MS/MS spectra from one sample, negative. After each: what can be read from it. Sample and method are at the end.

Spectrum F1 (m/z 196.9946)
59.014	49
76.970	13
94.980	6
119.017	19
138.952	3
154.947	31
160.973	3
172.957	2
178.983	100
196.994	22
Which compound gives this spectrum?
Losses from the precursor: H2O to 178.983, C3H6 to 154.947. Formula candidates: C5H9O4S2- 0.79. If right, neutral C5H10O4S2, [M-H]-. If C5H9O4S2-: fragments: 178.983 C5H7O3S2-, 154.947 C2H3O4S2-, 119.017 C4H7O2S-, 94.980 CH3O3S-, 76.970 CHO2S-, 59.014 C2H3O2-. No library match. Elutes at 15.0 min. Collision energy 35.

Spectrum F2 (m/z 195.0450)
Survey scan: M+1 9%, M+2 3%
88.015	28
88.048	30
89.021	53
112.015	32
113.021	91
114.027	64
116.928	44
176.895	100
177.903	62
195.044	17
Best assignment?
Ion formula probably C5H11N2O4S-. The call may need more than this one scan. Much of the strong signal is not assigned to this ion. Elutes at 15.0 min. Collision energy 35.

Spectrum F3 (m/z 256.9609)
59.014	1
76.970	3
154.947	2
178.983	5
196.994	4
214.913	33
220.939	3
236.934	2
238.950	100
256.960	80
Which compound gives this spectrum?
Reads as inorganic or metal-containing ion. Elutes at 15.0 min. Collision energy 35.

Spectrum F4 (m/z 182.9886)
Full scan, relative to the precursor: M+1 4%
57.034	2
59.014	2
68.995	100 <CF3->
109.017	2
112.985	86 <C2F3O2- (loss of CHF3)>
123.009	1
139.076	2
What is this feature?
Ion formula C3HF6O2-; adduct and structure open. Likely class: Organooxygen compounds. This scan alone may not settle the call. Elutes at 15.0 min. Collision energy 35.

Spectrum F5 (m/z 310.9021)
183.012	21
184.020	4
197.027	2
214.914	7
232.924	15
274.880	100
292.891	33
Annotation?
Losses from the precursor: H2O to 292.891, 2 H2O to 274.880. Formula: undetermined. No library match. Elutes at 15.0 min. Collision energy 35.

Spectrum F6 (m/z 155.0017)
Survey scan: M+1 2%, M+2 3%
59.013	100 <C2H3O2- (loss of CH4O3S)>
76.970	2
94.980	1
What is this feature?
Ion formula probably C3H7O5S-. The call may need more than this one scan. Elutes at 15.0 min. Collision energy 35.
Structure candidates for C3H8O5S [M-H]-, most likely first: LLQ, O=S(=O)(O)CC(O)CO 0.45; 2,2-dihydroxypropane-1-sulfonic acid, CC(O)(O)CS(=O)(=O)O 0.03; other 0.52

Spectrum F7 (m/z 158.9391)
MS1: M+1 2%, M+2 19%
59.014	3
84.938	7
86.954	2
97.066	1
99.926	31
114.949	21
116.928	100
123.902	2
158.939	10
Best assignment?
Reads as inorganic or metal-containing ion. Elutes at 15.0 min. Collision energy 35.

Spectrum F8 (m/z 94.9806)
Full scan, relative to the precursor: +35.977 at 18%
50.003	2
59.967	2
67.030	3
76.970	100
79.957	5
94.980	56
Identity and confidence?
Reads as inorganic or metal-containing ion. Elutes at 15.0 min. Collision energy 35.

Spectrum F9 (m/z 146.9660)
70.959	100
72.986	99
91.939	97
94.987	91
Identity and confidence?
Reads as inorganic or metal-containing ion. Elutes at 15.0 min. Collision energy 35.

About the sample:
Organism or sample type: Homo sapiens
MS platform: Thermo Orbitrap Fusion Lumos Tribrid
Preparation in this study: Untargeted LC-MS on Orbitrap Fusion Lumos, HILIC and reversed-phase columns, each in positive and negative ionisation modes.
This injection: clinical group: leukemia; material: pre-infusion CD19 CAR-T cells; method: HILIC negative mode; outcome: Short term responders; sample source: CAR-T cells
Data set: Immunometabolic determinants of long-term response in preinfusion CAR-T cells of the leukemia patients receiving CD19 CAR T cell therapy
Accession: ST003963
